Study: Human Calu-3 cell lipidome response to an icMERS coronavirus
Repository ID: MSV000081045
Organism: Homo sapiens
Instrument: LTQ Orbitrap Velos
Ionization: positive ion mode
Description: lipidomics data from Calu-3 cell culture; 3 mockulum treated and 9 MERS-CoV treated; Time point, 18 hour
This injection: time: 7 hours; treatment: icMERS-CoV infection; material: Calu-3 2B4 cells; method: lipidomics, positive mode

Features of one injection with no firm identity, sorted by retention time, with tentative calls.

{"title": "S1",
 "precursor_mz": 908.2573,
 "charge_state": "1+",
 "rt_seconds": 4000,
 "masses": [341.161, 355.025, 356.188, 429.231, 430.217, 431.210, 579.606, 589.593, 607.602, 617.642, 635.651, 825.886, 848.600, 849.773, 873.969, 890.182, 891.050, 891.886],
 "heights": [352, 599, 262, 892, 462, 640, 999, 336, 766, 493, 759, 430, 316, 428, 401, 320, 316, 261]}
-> Likely siloxane background ion. A better scan would help confirm this. Confidence 0.93.

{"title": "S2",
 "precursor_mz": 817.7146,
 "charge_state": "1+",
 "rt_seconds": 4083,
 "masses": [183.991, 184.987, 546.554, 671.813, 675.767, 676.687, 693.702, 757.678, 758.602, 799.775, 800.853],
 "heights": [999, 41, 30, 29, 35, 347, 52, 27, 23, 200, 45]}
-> Best ion formula, uncertain: C47H98N2O6P+.

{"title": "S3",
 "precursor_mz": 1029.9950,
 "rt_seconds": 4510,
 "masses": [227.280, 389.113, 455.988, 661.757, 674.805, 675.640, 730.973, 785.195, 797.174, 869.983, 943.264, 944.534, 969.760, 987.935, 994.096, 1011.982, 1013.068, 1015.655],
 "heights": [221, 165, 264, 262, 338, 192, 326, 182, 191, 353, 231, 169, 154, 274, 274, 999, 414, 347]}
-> Best ion formula, uncertain: C67H130NO5+. What was isolated is the M+1 isotope of that ion.

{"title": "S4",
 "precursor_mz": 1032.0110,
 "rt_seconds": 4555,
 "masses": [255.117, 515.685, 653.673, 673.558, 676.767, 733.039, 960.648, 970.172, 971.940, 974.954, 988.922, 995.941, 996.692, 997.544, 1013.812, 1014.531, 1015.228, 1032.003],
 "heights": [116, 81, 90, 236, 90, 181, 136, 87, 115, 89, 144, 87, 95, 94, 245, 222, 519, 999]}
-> Best ion formula, uncertain: C67H132NO5+. What was isolated is the M+1 isotope of that ion.

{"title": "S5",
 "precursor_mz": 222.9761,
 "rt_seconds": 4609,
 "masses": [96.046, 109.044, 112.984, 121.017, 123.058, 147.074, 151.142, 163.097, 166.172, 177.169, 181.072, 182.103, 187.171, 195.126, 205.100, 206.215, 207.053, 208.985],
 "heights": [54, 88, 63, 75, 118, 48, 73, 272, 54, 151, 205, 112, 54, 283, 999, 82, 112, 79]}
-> Likely inorganic or metal-containing ion. A better scan would help confirm this. Confidence 0.78.

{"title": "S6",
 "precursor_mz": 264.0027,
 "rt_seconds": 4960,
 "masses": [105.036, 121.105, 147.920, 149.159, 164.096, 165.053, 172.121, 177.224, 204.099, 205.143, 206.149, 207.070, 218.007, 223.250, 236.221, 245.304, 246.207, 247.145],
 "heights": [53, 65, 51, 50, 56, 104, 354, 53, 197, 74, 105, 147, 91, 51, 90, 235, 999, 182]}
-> Likely inorganic or metal-containing ion. A better scan would help confirm this. Confidence 0.78.

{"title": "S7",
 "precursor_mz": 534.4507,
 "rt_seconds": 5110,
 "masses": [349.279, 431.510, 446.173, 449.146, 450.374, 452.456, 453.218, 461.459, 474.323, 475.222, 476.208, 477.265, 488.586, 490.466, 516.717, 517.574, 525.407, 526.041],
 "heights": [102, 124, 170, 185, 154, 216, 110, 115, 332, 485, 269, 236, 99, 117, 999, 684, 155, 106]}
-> Best ion formula, uncertain: C33H60NO4+.

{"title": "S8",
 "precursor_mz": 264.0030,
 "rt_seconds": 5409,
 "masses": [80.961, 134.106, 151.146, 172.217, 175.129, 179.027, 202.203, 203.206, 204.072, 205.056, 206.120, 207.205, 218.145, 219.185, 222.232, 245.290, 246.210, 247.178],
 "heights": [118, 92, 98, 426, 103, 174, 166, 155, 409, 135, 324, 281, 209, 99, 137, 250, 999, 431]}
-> Likely inorganic or metal-containing ion. A better scan would help confirm this. Confidence 0.78.
